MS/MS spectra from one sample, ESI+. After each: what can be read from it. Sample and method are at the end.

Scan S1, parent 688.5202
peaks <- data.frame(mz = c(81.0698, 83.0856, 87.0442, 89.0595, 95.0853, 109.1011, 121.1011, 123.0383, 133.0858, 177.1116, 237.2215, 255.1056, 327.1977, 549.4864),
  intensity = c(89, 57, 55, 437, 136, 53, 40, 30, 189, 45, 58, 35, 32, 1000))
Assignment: Best ion formula, uncertain: C34H74NO12+. A better scan would help confirm this. RT 596 s.

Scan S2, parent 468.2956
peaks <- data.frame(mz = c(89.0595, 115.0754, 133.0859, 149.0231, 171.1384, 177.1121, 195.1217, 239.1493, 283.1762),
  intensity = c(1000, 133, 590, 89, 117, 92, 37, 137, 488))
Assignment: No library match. No confident formula. Small ions: 133.0859 C6H13O3+, 115.0754 C6H11O2+, 89.0595 C4H9O2+. RT 599 s.

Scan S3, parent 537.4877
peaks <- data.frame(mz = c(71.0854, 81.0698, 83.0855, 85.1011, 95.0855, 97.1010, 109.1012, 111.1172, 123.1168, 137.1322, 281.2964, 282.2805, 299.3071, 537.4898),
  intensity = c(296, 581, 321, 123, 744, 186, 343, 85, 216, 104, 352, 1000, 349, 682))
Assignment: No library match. No confident formula. Small ions: 137.1322 C10H17+, 123.1168 C9H15+, 111.1172 C8H15+, 109.1012 C8H13+, 97.1010 C7H13+, 95.0855 C7H11+, 85.1011 C6H13+, 83.0855 C6H11+, 81.0698 C6H9+, 71.0854 C5H11+. RT 600 s.

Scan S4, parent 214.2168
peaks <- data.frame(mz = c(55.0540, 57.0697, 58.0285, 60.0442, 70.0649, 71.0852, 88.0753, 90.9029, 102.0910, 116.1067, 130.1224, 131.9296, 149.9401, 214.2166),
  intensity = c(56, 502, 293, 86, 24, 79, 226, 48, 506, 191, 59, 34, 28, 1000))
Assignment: Tentatively N-methyldodecanamide, CCCCCCCCCCCC(=O)NC or a related isomer (C13H27NO, [M+H]+). (p = 0.54). RT 602 s.
Candidates for C13H27NO [M+H]+, with the chance of each: N-methyldodecanamide, CCCCCCCCCCCC(=O)NC: 0.54 | Tridecanamide, CCCCCCCCCCCCC(N)=O: 0.09 | something else: 0.37
Assigned peaks: 55.0540 = C4H7+ loss of C9H21NO | 57.0697 = C4H9+ loss of C9H19NO | 58.0285 = C2H4NO+ loss of C11H24 | 60.0442 = C2H6NO+ loss of C11H22 | 70.0649 = C4H8N+ loss of C9H20O | 71.0852 = C5H11+ loss of C8H17NO | 88.0753 = C4H10NO+ loss of C9H18 | 102.0910 = C5H12NO+ loss of C8H16 | 116.1067 = C6H14NO+ loss of C7H14 | 130.1224 = C7H16NO+ loss of C6H12 | 214.2166 = C13H28NO+ precursor

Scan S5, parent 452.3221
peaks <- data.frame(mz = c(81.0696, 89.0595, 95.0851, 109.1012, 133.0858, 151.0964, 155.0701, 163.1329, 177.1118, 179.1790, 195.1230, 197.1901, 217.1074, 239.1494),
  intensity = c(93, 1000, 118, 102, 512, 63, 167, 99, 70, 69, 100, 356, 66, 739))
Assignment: Best ion formula, uncertain: C22H46NO8+. (p = 0.64). RT 602 s.
Assigned peaks: 81.0696 = C6H9+ | 89.0595 = C4H9O2+ | 95.0851 = C7H11+ | 109.1012 = C8H13+ | 133.0858 = C6H13O3+ | 151.0964 = C6H15O4+ | 155.0701 = C8H11O3+ | 163.1329 = C8H19O3+ | 177.1118 = C8H17O4+ | 179.1790 = C13H23+ | 195.1230 = C8H19O5+ | 197.1901 = C13H25O+ | 217.1074 = C10H17O5+ | 239.1494 = C10H23O6+

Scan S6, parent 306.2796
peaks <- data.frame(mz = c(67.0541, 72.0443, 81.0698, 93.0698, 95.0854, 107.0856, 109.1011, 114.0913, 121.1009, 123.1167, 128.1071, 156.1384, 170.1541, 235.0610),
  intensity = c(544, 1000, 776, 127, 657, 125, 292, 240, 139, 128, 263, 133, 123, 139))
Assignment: Probably FA 18:3 amide of dimethylamine, C20H35NO, as [M+H]+. (p = 0.79). RT 605 s.
Assigned peaks: 67.0541 = C5H7+ | 72.0443 = C3H6NO+ | 81.0698 = C6H9+ | 93.0698 = C7H9+ | 95.0854 = C7H11+ | 107.0856 = C8H11+ loss of C12H25NO | 109.1011 = C8H13+ loss of C12H23NO | 114.0913 = C6H12NO+ loss of C14H24 | 121.1009 = C9H13+ loss of C11H23NO | 123.1167 = C9H15+ loss of C11H21NO | 128.1071 = C7H14NO+ loss of C13H22 | 156.1384 = C9H18NO+ loss of C11H18 | 170.1541 = C10H20NO+ loss of C10H16

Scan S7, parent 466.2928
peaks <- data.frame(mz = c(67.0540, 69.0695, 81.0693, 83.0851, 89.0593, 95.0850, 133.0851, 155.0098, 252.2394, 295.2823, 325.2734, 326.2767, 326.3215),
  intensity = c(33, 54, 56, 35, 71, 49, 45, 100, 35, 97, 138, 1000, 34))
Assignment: Composition C22H45NO7P+; not identified further. RT 607 s.

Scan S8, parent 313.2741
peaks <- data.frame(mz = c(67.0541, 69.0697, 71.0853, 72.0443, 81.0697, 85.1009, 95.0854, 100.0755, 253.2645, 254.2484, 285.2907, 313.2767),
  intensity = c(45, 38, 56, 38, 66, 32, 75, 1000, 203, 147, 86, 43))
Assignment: Composition C19H37O3+; not identified further. A better scan would help confirm this. Much of the strong signal is not assigned to this ion. RT 607 s.

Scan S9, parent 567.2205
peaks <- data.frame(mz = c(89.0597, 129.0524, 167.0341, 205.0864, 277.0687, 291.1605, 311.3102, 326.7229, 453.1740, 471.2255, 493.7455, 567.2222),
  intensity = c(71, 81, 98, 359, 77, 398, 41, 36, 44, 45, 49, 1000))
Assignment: Likely formula C29H36O10 ([M+Na]+, ion C29H36NaO10+). (p = 0.79). RT 611 s.
Assigned peaks: 89.0597 = C4H9O2+ | 129.0524 = C4H10NaO3+ | 167.0341 = C8H7O4+ | 205.0864 = C12H13O3+ | 277.0687 = C12H14NaO6+ | 567.2222 = C29H36NaO10+ precursor

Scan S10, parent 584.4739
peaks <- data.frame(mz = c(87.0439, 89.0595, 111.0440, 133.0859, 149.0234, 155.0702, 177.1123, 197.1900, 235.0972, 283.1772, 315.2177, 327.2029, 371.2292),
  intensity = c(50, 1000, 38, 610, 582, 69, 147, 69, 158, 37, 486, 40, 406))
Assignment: Tentatively CCCCCCCCCCCCCCOCCOCCOCCOCCOCCOCCOCCOCCO or a related isomer (C30H62O9, [M+NH4]+). (p = 0.54). RT 613 s.
Candidates for C30H62O9 [M+NH4]+, with the chance of each: CCCCCCCCCCCCCCOCCOCCOCCOCCOCCOCCOCCOCCO: 0.54 | something else: 0.46
Assigned peaks: 87.0439 = C4H7O2+ | 89.0595 = C4H9O2+ | 133.0859 = C6H13O3+ | 149.0234 = C8H5O3+ | 155.0702 = C8H11O3+ | 177.1123 = C8H17O4+ | 197.1900 = C13H25O+

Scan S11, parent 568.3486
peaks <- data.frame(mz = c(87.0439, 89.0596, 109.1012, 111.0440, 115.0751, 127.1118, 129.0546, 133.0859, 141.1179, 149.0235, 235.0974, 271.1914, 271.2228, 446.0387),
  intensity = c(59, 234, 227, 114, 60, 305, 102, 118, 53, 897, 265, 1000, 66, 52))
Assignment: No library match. No confident formula. Small ions: 133.0859 C6H13O3+, 129.0546 C6H9O3+, 127.1118 C8H15O+, 115.0751 C6H11O2+, 111.0440 C6H7O2+, 109.1012 C8H13+, 89.0596 C4H9O2+, 87.0439 C4H7O2+. RT 617 s.

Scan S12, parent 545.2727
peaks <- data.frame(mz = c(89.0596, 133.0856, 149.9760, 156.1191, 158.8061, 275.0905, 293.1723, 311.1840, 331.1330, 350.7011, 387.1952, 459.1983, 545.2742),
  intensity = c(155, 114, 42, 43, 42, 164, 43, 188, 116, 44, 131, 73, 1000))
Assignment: Best ion formula, uncertain: C28H42NaO9+. (p = 0.59). RT 617 s.
Assigned peaks: 89.0596 = C4H9O2+ | 133.0856 = C6H13O3+ | 275.0905 = C15H15O5+ | 293.1723 = C15H26NaO4+ | 387.1952 = C26H27O3+ loss of C2H15NaO6 | 459.1983 = C23H32NaO8+ loss of C5H10O | 545.2742 = C28H42NaO9+ precursor

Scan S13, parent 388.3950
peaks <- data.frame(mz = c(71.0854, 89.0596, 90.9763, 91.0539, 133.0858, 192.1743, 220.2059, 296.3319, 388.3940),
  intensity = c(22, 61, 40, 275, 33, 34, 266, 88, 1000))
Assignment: Likely N-Benzyldimethylstearyl ammonium, CCCCCCCCCCCCCCCCCC[N+](C)(C)Cc1ccccc1 or a close isomer (C27H50N, [M]+). (p = 0.83). RT 617 s.
Candidates for C27H50N [M]+, with the chance of each: N-Benzyldimethylstearyl ammonium, CCCCCCCCCCCCCCCCCC[N+](C)(C)Cc1ccccc1: 0.83 | something else: 0.17
Assigned peaks: 71.0854 = C5H11+ | 91.0539 = C7H7+ | 192.1743 = C13H22N+ loss of C14H28 | 220.2059 = C15H26N+ loss of C12H24 | 388.3940 = C27H50N+ precursor

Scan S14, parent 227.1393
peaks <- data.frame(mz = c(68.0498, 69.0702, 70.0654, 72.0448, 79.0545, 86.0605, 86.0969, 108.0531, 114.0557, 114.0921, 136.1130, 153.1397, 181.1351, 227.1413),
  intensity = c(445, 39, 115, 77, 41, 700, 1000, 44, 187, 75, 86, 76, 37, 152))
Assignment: Likely cyclo(L-Leu-L-4-Hyp), CC(C)CC1NC(=O)C2CC(O)CN2C1=O or a close isomer (C11H18N2O3, [M+H]+). (p = 0.71). RT 618 s.
Candidates for C11H18N2O3 [M+H]+, with the chance of each: cyclo(L-Leu-L-4-Hyp), CC(C)CC1NC(=O)C2CC(O)CN2C1=O: 0.42 | CC(C)CC1NC(=O)C2C(O)CCN2C1=O: 0.26 | CCC(C)C1NC(=O)C2C(O)CCN2C1=O: 0.05 | CCC(C)C1NC(=O)C2CCC(O)N2C1=O: 0.04 | CC(C)CC1N=C(O)C2CCC(O)N2C1=O: 0.03 | something else: 0.20
Assigned peaks: 68.0498 = C4H6N+ loss of C7H13NO3 | 70.0654 = C4H8N+ loss of C7H11NO3 | 72.0448 = C3H6NO+ loss of C8H13NO2 | 79.0545 = C6H7+ loss of C5H12N2O3 | 86.0605 = C4H8NO+ loss of C7H11NO2 | 86.0969 = C5H12N+ loss of C6H7NO3 | 114.0557 = C5H8NO2+ loss of C6H11NO | 114.0921 = C6H12NO+ loss of C5H7NO2 | 227.1413 = C11H19N2O3+ precursor

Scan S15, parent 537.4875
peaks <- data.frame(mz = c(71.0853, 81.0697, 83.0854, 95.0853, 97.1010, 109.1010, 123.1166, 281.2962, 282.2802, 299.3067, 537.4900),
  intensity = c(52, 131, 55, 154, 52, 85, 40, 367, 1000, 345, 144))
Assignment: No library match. No confident formula. Small ions: 109.1010 C8H13+, 97.1010 C7H13+, 95.0853 C7H11+, 83.0854 C6H11+, 81.0697 C6H9+, 71.0853 C5H11+. RT 630 s.

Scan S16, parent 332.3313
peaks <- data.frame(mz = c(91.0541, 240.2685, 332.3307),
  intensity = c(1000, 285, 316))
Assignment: Tentatively Benzyl-dimethyl-tetradecylammonium, CCCCCCCCCCCCCC[N+](C)(C)Cc1ccccc1 or a related isomer (C23H42N, [M]+). Class: Benzene and substituted derivatives. (p = 0.60). RT 631 s.
Candidates, with the chance of each: Benzyl-dimethyl-tetradecylammonium, CCCCCCCCCCCCCC[N+](C)(C)Cc1ccccc1 as [M]+: 0.60 | Piptamine(antibiotic), CCCCCCCCCCCCCCCN(C)Cc1ccccc1 as [M+H]+: 0.05 | N-benzylhexadecan-1-amine, CCCCCCCCCCCCCCCCNCc1ccccc1 as [M+H]+: 0.04 | something else: 0.31
Assigned peaks: 91.0541 = C7H7+ | 240.2685 = C16H34N+ loss of C7H8 | 332.3307 = C23H42N+ precursor

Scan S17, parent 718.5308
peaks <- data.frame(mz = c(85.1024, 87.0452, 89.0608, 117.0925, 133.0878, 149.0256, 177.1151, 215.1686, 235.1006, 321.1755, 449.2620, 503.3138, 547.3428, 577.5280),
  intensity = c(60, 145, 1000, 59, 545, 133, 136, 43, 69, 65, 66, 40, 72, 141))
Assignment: Best ion formula, uncertain: C35H76NO13+. RT 632 s.

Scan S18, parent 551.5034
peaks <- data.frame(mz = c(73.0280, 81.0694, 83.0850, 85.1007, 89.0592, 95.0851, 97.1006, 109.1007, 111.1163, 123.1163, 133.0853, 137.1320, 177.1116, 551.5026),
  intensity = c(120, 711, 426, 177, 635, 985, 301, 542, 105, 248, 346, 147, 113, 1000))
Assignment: Best ion formula, uncertain: C35H67O4+. RT 636 s.
Assigned peaks: 73.0280 = C3H5O2+ | 81.0694 = C6H9+ | 83.0850 = C6H11+ | 85.1007 = C6H13+ | 95.0851 = C7H11+ | 97.1006 = C7H13+ | 109.1007 = C8H13+ | 111.1163 = C8H15+ | 123.1163 = C9H15+ | 137.1320 = C10H17+ | 551.5026 = C35H67O4+ precursor

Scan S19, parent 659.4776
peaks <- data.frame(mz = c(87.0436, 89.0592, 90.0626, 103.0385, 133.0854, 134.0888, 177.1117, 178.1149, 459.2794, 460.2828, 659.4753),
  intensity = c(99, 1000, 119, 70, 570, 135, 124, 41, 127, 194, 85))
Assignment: Likely formula C32H64O12 ([M+NH4]+, ion C32H68NO12+). Class: Carboxylic acids and derivatives. The selected precursor is its M+1 isotope peak. (p = 0.90). RT 640 s.

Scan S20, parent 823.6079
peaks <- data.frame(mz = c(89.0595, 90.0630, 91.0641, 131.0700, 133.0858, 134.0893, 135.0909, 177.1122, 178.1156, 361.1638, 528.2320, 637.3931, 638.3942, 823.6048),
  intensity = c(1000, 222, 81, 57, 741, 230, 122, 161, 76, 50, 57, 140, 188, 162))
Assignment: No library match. No confident formula. Small ions: 133.0858 C6H13O3+, 131.0700 C6H11O3+, 89.0595 C4H9O2+. RT 643 s.

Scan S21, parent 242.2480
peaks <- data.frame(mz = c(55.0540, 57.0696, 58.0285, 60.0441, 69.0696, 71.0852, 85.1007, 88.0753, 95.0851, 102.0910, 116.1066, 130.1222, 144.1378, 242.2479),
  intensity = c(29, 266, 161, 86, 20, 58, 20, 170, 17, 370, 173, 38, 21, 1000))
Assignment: Tentatively Pentadecanamide, CCCCCCCCCCCCCCC(N)=O or a related isomer (C15H31NO, [M+H]+). Class: Fatty Acyls. (p = 0.52). RT 646 s.
Candidates for C15H31NO [M+H]+, with the chance of each: Pentadecanamide, CCCCCCCCCCCCCCC(N)=O: 0.29 | something else: 0.71
Assigned peaks: 55.0540 = C4H7+ loss of C11H25NO | 57.0696 = C4H9+ loss of C11H23NO | 58.0285 = C2H4NO+ loss of C13H28 | 60.0441 = C2H6NO+ loss of C13H26 | 69.0696 = C5H9+ loss of C10H23NO | 71.0852 = C5H11+ loss of C10H21NO | 85.1007 = C6H13+ loss of C9H19NO | 88.0753 = C4H10NO+ loss of C11H22 | 95.0851 = C7H11+ loss of C8H21NO | 102.0910 = C5H12NO+ loss of C10H20 | 116.1066 = C6H14NO+ loss of C9H18 | 130.1222 = C7H16NO+ loss of C8H16 | 144.1378 = C8H18NO+ loss of C7H14 | 242.2479 = C15H32NO+ precursor

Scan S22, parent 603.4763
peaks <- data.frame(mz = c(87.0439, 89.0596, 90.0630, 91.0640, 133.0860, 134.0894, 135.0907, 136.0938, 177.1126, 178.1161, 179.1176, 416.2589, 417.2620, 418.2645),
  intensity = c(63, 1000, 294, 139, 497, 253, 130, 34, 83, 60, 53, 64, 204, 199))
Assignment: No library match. No confident formula. Small ions: 133.0860 C6H13O3+, 89.0596 C4H9O2+, 87.0439 C4H7O2+. RT 647 s.

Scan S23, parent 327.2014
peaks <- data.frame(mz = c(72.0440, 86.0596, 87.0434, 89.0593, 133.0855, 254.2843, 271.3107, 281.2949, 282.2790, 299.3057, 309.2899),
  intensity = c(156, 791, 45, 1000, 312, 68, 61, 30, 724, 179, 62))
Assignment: Best structure, with high confidence: heptaethylene glycol, OCCOCCOCCOCCOCCOCCOCCO (C14H30O8, [M+H]+). Much of the strong signal is not assigned to this ion. RT 649 s.

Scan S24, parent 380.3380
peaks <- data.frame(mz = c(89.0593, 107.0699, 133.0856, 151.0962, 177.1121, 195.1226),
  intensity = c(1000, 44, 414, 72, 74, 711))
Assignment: Tentatively 3,6,9,12-Tetraoxatetracosan-1-ol, CCCCCCCCCCCCOCCOCCOCCOCCO or a related isomer (C20H42O5, [M+NH4]+). (p = 0.69). RT 651 s.
Candidates for C20H42O5 [M+NH4]+, with the chance of each: 3,6,9,12-Tetraoxatetracosan-1-ol, CCCCCCCCCCCCOCCOCCOCCOCCO: 0.69 | 2-[2-[2-(2-dodecan-2-yloxyethoxy)ethoxy]ethoxy]ethanol, CCCCCCCCCCC(C)OCCOCCOCCOCCO: 0.09 | 2-[2-[2-(2-dodecan-3-yloxyethoxy)ethoxy]ethoxy]ethanol, CCCCCCCCCC(CC)OCCOCCOCCOCCO: 0.06 | something else: 0.16
Assigned peaks: 107.0699 = C4H11O3+ | 151.0962 = C6H15O4+ | 195.1226 = C8H19O5+ loss of C12H27N

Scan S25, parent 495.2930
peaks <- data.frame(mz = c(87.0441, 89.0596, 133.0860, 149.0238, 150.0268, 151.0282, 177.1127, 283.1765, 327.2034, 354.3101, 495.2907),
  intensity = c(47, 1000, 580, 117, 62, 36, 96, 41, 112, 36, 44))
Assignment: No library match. No confident formula. Small ions: 133.0860 C6H13O3+, 89.0596 C4H9O2+. RT 652 s.

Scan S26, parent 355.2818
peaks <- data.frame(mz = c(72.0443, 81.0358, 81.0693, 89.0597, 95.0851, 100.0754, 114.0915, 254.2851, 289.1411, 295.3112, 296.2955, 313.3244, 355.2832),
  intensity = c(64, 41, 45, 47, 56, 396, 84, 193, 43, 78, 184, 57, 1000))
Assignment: Composition C19H40NaO4+; not identified further. This ion alone may not settle the call. RT 653 s.

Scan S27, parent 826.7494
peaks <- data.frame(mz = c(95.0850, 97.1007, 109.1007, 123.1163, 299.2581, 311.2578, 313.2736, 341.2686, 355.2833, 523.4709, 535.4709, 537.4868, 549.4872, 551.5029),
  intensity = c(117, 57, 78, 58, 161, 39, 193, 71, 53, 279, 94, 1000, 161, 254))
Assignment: Best ion formula, uncertain: C50H100NO7+. RT 655 s.
Assigned peaks: 95.0850 = C7H11+ | 97.1007 = C7H13+ | 109.1007 = C8H13+ | 123.1163 = C9H15+ | 299.2581 = C18H35O3+ | 313.2736 = C19H37O3+ | 341.2686 = C20H37O4+ | 355.2833 = C21H39O4+ | 523.4709 = C33H63O4+ | 537.4868 = C34H65O4+ | 551.5029 = C35H67O4+

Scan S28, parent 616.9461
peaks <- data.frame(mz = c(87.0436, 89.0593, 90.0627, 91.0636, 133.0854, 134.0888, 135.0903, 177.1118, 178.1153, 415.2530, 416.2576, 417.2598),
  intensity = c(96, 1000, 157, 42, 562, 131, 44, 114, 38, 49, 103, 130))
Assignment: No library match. No confident formula. Small ions: 133.0854 C6H13O3+, 89.0593 C4H9O2+, 87.0436 C4H7O2+. RT 656 s.

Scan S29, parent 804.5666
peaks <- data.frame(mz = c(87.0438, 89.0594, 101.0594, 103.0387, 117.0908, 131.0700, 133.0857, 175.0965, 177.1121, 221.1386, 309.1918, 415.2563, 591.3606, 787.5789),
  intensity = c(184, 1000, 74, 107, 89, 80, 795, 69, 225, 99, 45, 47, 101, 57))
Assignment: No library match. No confident formula. Small ions: 133.0857 C6H13O3+, 131.0700 C6H11O3+, 117.0908 C6H13O2+, 103.0387 C4H7O3+, 101.0594 C5H9O2+, 89.0594 C4H9O2+, 87.0438 C4H7O2+. RT 657 s.

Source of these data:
Organism: Escherichia coli
MS platform: Orbitrap ID-X
Extract: butanol
Method: Orbitrap ID-X LC-MS/MS
Title: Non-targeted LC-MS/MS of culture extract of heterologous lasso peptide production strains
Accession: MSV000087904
